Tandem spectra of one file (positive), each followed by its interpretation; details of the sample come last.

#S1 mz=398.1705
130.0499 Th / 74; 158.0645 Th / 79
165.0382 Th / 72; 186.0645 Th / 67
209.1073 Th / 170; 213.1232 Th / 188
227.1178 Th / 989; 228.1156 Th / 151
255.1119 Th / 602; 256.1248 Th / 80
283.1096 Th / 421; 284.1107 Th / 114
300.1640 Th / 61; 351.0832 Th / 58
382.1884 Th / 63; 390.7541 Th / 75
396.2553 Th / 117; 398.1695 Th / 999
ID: C21H24N3O5+; most likely C21H23N3O5 as [M+H]+. No structure assigned. (p = 0.78). Retention time: 207 s.
Annotated peaks: 398.1695 C21H24N3O5+ precursor; 283.1096 C19H13N3+•; 255.1119 C15H15N2O2+; 227.1178 C14H15N2O+; 213.1232 C10H17N2O3+; 209.1073 C14H13N2+; 130.0499 C5H8NO3+
Ranked candidates for C21H23N3O5 [M+H]+: O=C(Cc1c[nH]c2ccccc12)C(=O)N1CCCC1C(=O)N1CCCC1C(=O)O (in silico), p=21%; something else, p=79%

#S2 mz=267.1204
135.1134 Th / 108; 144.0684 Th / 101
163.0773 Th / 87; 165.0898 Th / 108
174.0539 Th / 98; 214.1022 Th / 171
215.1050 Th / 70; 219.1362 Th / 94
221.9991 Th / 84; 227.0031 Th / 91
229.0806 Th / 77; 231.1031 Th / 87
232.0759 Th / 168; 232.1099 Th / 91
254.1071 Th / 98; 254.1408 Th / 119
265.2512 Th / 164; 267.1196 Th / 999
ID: Tentative composition C12H20NaO5+. Another ion of the same compound would help confirm this. Retention time: 197 s.

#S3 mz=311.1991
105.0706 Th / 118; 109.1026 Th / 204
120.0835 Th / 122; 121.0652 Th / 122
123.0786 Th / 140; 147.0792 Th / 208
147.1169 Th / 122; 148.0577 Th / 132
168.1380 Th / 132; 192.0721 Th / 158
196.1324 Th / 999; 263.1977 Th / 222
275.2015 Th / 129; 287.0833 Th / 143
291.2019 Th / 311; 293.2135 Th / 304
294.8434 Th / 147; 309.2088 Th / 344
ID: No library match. No formula scored well. By mass alone: 147.1169 C11H15+. Retention time: 210 s.

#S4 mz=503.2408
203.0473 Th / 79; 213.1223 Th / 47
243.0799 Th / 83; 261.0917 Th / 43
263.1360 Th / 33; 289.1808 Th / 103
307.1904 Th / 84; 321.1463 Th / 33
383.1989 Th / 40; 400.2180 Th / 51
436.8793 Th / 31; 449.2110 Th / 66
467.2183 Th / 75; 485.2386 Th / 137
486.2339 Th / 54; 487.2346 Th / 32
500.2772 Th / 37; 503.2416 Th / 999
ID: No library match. No formula scored well. Neutral losses: 2 H2O to 467.2183. Retention time: 192 s.

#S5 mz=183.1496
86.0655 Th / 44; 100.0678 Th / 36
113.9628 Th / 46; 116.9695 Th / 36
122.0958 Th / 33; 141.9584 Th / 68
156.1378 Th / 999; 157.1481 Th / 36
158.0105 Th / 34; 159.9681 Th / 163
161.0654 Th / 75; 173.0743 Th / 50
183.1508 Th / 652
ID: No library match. No formula scored well. Neutral losses: HCN to 156.1378. By mass alone: 156.1378 C9H18NO+. Retention time: 200 s.

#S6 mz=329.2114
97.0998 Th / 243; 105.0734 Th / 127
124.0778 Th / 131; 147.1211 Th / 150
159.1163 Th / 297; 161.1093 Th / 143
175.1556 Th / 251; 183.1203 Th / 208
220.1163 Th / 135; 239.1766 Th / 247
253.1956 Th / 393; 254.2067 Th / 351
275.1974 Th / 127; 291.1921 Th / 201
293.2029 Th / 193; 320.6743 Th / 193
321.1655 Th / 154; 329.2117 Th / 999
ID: Tentative composition C21H29O3+. This scan alone may not settle the call. Much of the strong signal is not assigned to this ion. Retention time: 216 s.

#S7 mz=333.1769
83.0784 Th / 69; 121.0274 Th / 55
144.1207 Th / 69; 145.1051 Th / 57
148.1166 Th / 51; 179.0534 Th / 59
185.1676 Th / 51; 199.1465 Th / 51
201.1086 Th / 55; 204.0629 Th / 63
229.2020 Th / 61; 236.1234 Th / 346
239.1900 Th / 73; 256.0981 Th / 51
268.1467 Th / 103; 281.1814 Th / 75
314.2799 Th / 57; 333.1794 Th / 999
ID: Tentative composition C16H26N2NaO4+. This scan alone may not settle the call. Retention time: 215 s.

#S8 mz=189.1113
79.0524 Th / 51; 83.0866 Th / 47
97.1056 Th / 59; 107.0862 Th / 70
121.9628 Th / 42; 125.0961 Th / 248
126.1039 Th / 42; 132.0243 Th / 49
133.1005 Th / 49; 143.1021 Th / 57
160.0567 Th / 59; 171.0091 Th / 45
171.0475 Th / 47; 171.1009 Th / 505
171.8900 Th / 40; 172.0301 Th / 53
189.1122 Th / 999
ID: C9H17O4+; most likely C9H16O4 as [M+H]+. No structure assigned. This scan alone may not settle the call. (p = 0.85). Retention time: 190 s.
Annotated peaks: 189.1122 C9H17O4+ precursor; 171.1009 C9H15O3+ (loss of H2O); 125.0961 C8H13O+ (loss of CH2O2 + H2O); 107.0862 C8H11+ (loss of CH6O4)
Ranked candidates for C9H16O4 [M+H]+: Azelaic acid, O=C(O)CCCCCCCC(=O)O, p=33%; something else, p=67%

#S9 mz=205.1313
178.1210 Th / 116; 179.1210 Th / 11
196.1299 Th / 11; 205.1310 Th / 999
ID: Tentative composition C10H18N2NaO+. This scan alone may not settle the call. Retention time: 202 s.

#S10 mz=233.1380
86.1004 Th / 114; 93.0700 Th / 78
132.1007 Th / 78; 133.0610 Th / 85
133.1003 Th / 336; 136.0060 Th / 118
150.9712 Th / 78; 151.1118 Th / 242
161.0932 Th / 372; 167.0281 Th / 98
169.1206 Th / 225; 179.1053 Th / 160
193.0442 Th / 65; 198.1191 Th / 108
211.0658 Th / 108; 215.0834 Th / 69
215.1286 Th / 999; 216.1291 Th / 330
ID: C11H21O5+; most likely C11H20O5 as [M+H]+. No structure assigned. Retention time: 187 s.

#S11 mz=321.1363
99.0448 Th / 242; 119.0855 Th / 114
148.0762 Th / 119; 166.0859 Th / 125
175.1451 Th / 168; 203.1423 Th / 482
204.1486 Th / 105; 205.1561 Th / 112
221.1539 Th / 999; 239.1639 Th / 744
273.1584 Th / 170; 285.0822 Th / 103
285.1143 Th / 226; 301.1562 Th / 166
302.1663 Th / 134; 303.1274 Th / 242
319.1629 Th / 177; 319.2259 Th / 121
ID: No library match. Ranked ion formulas (unconfirmed): C14H25O6S+ (33% of fragment height). Neutral losses: 2 H2O to 285.1143. By mass alone: 119.0855 C9H11+. Retention time: 218 s.

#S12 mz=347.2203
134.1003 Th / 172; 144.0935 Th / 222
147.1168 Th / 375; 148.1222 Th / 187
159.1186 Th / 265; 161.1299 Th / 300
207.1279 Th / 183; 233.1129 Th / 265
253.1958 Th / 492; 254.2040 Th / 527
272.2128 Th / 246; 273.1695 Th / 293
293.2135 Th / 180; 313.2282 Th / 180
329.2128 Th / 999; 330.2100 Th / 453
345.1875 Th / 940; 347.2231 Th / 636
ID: Ion formula C21H31O4+; adduct and structure open. This scan alone may not settle the call. Much of the strong signal is not assigned to this ion. Retention time: 215 s.

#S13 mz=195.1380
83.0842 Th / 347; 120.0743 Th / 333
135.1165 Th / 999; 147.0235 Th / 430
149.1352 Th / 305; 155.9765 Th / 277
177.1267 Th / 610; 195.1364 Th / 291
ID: C12H19O2+; most likely C12H18O2 as [M+H]+. No structure assigned. Retention time: 192 s.

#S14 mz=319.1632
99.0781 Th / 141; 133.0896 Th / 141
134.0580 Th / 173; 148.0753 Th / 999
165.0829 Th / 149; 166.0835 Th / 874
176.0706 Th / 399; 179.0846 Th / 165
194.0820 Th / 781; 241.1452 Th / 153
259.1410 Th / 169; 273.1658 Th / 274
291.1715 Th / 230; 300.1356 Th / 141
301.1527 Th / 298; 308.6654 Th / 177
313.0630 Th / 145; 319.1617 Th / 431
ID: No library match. No formula scored well. Neutral losses: H2O to 301.1527, C2H4O2 to 259.1410. Retention time: 211 s.

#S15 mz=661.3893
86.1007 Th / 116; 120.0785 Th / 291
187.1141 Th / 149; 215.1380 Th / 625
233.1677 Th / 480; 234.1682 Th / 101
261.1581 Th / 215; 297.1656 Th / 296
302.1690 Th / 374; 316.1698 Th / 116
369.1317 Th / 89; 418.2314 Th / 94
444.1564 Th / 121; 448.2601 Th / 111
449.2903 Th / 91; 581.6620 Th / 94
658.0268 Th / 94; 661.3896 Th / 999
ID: C33H53N6O8+; most likely C33H52N6O8 as [M+H]+. No structure assigned. Likely class: Polypeptides. This scan alone may not settle the call. (p = 0.81). Retention time: 203 s.
Annotated peaks: 661.3896 C33H53N6O8+ precursor; 448.2601 C29H36O4+•; 302.1690 C11H22N6O4+•; 261.1581 C13H19N5O+•; 215.1380 C10H19N2O3+
Ranked candidates for C33H52N6O8 [M+H]+: CC(C)CC(NC(=O)C(N)Cc1ccccc1)C(=O)NC(C(=O)NC(CO)C(=O)N1CCCC1C(=O)NC(C(=O)O)C(C)C)C(C)C (in silico), p=7%; CCC(C)C(NC(=O)C(N)Cc1ccccc1)C(=O)NC(C(=O)NC(CO)C(=O)N1CCCC1C(=O)NC(C(=O)O)C(C)C)C(C)C (in silico), p=4%; something else, p=89%

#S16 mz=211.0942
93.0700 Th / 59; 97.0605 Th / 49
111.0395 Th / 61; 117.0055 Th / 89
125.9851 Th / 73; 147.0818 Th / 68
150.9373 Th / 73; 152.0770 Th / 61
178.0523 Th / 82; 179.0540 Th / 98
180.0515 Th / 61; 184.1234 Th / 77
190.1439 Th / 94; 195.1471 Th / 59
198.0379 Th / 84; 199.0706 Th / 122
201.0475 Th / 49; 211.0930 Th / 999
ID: Ion formula C9H16NaO4+; adduct and structure open. Another ion of the same compound would help confirm this. Retention time: 189 s.

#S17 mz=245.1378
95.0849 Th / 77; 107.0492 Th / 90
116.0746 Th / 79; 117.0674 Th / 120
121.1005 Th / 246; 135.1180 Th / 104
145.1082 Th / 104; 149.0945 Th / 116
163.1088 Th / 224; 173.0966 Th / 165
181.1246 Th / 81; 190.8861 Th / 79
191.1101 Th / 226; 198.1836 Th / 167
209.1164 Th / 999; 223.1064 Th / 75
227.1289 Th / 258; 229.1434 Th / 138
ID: Tentative composition C12H21O5+. Retention time: 197 s.

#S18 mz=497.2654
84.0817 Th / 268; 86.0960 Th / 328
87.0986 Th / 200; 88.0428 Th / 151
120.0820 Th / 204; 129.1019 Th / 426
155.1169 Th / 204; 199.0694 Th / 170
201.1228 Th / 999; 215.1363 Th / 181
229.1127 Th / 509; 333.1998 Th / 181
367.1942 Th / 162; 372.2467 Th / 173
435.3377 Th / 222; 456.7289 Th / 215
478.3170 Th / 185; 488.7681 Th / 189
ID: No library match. No formula scored well. By mass alone: 129.1019 C6H13N2O+, 86.0960 C5H12N+. Possible markers: 86.0960 (leucine or isoleucine immonium). Retention time: 192 s.

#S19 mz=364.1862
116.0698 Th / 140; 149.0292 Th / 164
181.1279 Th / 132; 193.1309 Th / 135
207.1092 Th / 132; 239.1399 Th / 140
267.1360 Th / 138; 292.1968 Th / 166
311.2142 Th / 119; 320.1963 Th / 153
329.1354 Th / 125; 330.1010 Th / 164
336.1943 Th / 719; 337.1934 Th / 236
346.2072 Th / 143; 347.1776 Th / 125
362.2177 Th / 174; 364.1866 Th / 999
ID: Ion formula C18H26N3O5+; adduct and structure open. This scan alone may not settle the call. Retention time: 208 s.

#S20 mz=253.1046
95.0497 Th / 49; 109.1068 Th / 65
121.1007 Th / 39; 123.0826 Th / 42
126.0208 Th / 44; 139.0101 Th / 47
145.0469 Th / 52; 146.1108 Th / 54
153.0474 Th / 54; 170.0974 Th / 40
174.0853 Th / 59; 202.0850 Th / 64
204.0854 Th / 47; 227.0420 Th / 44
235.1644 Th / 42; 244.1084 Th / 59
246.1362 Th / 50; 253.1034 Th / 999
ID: Tentative composition C11H18NaO5+. This spectrum alone may not be enough to confirm it. Retention time: 210 s.

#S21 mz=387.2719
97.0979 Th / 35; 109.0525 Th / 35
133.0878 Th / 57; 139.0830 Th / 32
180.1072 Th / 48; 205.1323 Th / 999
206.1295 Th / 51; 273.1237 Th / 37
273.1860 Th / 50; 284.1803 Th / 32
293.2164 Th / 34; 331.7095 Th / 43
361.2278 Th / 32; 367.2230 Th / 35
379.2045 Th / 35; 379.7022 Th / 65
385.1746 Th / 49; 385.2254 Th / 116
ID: Ion formula C20H36N4NaO2+; adduct and structure open. This scan alone may not settle the call. (p = 0.91). Retention time: 204 s.
Annotated peaks: 205.1323 C12H17N2O+

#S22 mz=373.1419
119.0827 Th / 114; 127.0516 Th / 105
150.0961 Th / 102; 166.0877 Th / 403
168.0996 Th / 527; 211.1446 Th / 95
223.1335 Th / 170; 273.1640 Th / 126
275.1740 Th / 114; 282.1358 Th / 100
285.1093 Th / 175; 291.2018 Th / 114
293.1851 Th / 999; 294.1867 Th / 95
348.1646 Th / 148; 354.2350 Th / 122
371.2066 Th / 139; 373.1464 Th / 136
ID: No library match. No formula scored well. Neutral losses: SO3 to 293.1851. Retention time: 184 s.

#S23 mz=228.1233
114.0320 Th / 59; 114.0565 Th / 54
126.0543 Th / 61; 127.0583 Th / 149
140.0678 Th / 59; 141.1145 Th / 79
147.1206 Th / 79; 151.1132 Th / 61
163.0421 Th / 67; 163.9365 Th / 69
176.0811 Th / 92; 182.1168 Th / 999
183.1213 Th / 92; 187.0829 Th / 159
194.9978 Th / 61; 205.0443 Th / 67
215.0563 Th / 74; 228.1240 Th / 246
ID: Tentative composition C11H18NO4+. Likely class: Carboxylic acids and derivatives. (p = 0.61). Retention time: 193 s.
Annotated peaks: 228.1240 C11H18NO4+ precursor; 182.1168 C10H16NO2+ (loss of CH2O2); 126.0543 C6H8NO2+

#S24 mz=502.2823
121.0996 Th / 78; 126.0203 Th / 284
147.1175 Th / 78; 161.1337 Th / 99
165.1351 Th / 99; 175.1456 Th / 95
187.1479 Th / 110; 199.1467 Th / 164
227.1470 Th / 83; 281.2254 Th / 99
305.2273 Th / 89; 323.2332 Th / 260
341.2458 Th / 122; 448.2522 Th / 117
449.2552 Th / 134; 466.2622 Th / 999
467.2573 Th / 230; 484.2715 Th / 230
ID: Tentative composition C25H44NO7S+. This scan alone may not settle the call. (p = 0.89). Retention time: 203 s.
Annotated peaks: 484.2715 C25H42NO6S+ (loss of H2O); 466.2622 C25H40NO5S+ (loss of 2 H2O); 449.2552 C22H41O7S+ (loss of C3H3N); 448.2522 C25H38NO4S+ (loss of 3 H2O); 227.1470 C13H23OS+; 187.1479 C14H19+; 147.1175 C11H15+
Ranked candidates for C25H43NO7S [M+H]+: CC(CC(=O)NCCS(=O)(=O)O)C1CCC2C3C(O)CC4CC(O)CCC4(C)C3CC(O)C12C, p=16%; CC12CCC(O)CC1CC(O)C1C2CC(O)C2(C)C(CCCC(=O)NCCS(=O)(=O)O)CCC12, p=5%; something else, p=79%

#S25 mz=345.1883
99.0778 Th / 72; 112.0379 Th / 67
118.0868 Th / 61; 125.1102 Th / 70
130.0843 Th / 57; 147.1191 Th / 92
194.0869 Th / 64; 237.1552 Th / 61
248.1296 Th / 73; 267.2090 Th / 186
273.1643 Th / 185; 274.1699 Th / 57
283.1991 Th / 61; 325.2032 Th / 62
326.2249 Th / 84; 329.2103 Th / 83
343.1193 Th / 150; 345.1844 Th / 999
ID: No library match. No formula scored well. Retention time: 214 s.

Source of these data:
Organism or sample type: Mus musculus
MS platform: maXis
Preparation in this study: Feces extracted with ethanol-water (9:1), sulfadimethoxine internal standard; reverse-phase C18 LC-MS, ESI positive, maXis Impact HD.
Study design: Fecal metabolomics of mice on high-fat or normal chow diet across NAFLD, NASH and HCC models, including knockouts of immune genes (Iga, Cd8a, Rag1) and antibiotic treatment. The design compares immune-deficient mice with wild-type controls and diets.
Treatment: high-fat diet
Extract: ethanol-water (9:1)
Strain: C57Bl/6
Health: HCC
Antibiotics: none
Material: feces
Time: 11 months
Method: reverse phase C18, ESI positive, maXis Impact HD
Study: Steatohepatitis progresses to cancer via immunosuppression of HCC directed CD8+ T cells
